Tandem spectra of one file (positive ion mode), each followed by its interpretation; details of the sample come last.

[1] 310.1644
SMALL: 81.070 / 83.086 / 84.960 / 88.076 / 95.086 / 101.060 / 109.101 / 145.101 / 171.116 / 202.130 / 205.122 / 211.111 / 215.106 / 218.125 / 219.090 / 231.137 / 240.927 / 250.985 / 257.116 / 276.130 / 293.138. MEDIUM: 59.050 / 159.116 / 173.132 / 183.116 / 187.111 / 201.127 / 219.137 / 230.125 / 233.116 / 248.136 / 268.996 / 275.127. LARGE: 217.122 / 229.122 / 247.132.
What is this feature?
Fragments with one fitting formula: 173.132 C13H17+, 171.116 C13H15+, 159.116 C12H15+, 145.101 C11H13+, 109.101 C8H13+, 101.060 C5H9O2+, 95.086 C7H11+. RT = 28.7 min

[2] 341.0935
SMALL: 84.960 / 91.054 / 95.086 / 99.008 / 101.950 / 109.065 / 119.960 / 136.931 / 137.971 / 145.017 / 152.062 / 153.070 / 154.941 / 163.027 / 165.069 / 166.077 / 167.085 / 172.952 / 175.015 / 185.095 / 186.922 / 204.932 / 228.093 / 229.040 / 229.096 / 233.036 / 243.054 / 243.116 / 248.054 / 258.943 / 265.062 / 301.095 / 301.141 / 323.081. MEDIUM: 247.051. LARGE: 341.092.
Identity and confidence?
Fragments with one fitting formula: 153.070 C12H9+, 109.065 C7H9O+, 99.008 C4H3O3+, 95.086 C7H11+, 91.054 C7H7+. RT = 28.7 min

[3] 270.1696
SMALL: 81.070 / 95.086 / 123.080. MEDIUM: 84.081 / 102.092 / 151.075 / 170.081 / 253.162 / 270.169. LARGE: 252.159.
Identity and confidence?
Fragments with one fitting formula: 170.081 C8H12NO3+, 123.080 C8H11O+, 102.092 C5H12NO+, 95.086 C7H11+. RT = 28.8 min

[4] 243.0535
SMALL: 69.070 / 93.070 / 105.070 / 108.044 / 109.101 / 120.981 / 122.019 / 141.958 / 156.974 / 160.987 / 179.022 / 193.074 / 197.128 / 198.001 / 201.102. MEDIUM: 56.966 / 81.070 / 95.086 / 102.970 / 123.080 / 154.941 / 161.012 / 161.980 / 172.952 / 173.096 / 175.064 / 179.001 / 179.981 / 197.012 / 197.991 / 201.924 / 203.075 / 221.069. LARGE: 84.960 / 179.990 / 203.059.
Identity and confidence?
Fragments with one fitting formula: 123.080 C8H11O+, 108.044 C6H6NO+, 105.070 C8H9+, 95.086 C7H11+, 93.070 C7H9+. RT = 28.8 min

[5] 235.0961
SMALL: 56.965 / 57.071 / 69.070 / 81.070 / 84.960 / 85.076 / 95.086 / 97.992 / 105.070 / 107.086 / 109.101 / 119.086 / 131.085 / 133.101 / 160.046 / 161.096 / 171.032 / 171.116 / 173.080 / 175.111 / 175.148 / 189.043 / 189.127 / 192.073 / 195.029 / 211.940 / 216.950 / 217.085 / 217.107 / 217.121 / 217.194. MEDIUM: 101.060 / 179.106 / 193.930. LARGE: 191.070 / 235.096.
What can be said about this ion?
Fragments with one fitting formula: 133.101 C10H13+, 119.086 C9H11+, 105.070 C8H9+, 101.060 C5H9O2+, 95.086 C7H11+. RT = 28.8 min

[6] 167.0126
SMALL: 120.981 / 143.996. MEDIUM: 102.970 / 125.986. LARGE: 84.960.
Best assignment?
Likely calcium adduct ion: CaC5H7N2O2+. RT = 28.8 min

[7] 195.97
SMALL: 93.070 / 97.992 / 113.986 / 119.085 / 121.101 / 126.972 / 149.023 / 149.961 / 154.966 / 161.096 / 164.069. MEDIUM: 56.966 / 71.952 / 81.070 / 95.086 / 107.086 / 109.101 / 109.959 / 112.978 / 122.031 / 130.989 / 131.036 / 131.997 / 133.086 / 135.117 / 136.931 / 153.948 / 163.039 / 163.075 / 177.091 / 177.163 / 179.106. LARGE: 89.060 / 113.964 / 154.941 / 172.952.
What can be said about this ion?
Likely iron adduct ion: FeC6H6NO3+. RT = 28.8 min

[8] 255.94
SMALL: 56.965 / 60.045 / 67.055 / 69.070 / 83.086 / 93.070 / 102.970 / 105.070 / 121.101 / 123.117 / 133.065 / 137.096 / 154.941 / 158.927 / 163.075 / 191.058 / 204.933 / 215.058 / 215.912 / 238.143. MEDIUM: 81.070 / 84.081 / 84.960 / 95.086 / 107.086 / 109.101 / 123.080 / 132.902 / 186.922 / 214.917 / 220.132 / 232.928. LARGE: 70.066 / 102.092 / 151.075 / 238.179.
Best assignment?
No annotation. RT = 28.8 min

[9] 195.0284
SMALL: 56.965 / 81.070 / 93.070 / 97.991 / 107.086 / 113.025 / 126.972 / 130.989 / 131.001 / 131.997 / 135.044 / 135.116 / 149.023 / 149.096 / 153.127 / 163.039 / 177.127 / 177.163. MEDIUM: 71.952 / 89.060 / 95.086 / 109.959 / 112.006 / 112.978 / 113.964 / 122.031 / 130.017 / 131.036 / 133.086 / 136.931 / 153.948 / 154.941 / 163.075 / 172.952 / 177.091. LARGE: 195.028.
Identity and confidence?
No confident match or formula. RT = 28.9 min

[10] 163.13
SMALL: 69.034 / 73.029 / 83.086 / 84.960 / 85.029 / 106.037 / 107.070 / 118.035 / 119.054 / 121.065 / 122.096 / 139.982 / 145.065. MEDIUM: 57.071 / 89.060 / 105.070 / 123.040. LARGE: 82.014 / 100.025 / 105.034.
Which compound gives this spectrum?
Fragments with one fitting formula: 89.060 C4H9O2+. RT = 28.9 min

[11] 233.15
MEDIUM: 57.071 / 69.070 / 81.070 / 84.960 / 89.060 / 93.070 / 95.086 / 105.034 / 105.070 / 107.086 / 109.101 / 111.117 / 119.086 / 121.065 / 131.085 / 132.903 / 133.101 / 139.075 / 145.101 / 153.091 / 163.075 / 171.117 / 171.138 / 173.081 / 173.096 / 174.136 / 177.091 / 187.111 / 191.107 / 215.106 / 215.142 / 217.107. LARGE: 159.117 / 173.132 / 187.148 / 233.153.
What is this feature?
Fragments with one fitting formula: 173.081 C8H13O4+, 171.138 C10H19O2+, 159.117 C12H15+, 111.117 C8H15+, 109.101 C8H13+, 107.086 C8H11+, 93.070 C7H9+. RT = 29.0 min

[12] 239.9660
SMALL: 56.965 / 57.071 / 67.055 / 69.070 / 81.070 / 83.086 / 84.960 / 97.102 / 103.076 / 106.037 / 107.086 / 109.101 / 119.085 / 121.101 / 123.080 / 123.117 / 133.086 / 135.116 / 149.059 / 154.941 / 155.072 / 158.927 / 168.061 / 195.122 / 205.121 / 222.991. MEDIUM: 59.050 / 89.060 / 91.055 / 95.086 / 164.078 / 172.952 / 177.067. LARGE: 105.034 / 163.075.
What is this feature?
Unknown. RT = 29.0 min

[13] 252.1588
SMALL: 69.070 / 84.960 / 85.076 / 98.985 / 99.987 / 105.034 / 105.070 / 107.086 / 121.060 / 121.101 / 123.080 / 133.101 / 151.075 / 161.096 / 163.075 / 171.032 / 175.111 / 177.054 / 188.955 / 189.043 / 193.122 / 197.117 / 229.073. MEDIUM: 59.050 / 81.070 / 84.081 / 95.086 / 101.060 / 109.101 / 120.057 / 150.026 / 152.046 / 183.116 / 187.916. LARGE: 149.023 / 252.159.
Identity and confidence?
Fragments with one fitting formula: 161.096 C11H13O+, 151.075 C9H11O2+, 133.101 C10H13+, 123.080 C8H11O+, 109.101 C8H13+, 107.086 C8H11+, 105.070 C8H9+, 101.060 C5H9O2+, 95.086 C7H11+. RT = 29.0 min

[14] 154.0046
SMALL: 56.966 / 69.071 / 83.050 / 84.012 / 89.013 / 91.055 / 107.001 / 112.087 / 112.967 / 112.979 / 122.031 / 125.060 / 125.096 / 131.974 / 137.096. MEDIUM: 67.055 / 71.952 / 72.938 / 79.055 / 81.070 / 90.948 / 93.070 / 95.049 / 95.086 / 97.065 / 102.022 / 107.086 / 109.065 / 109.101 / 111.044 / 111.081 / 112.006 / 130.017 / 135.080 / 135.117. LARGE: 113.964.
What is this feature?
Not annotated. RT = 29.1 min

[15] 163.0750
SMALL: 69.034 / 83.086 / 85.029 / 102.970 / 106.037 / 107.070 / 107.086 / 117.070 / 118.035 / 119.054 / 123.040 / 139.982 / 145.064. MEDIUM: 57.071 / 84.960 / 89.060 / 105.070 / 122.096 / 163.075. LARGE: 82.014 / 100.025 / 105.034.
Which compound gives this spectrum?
Fragments with one fitting formula: 105.070 C8H9+, 89.060 C4H9O2+. RT = 29.1 min

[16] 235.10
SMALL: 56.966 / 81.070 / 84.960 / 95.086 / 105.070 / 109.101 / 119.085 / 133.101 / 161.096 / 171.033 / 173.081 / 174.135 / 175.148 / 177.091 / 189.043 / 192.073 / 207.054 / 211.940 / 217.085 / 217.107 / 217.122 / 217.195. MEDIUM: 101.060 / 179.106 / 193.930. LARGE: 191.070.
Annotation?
Fragments with one fitting formula: 119.085 C9H11+, 101.060 C5H9O2+. RT = 29.1 min

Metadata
Species: Aspergillus wentii
Mass spectrometer: Q Exactive
Study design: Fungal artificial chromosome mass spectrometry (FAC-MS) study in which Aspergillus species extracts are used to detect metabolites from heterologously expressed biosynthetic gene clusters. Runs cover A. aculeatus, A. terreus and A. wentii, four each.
Data set: FAC-MS A terreus
Keywords: FAC-MS
Repository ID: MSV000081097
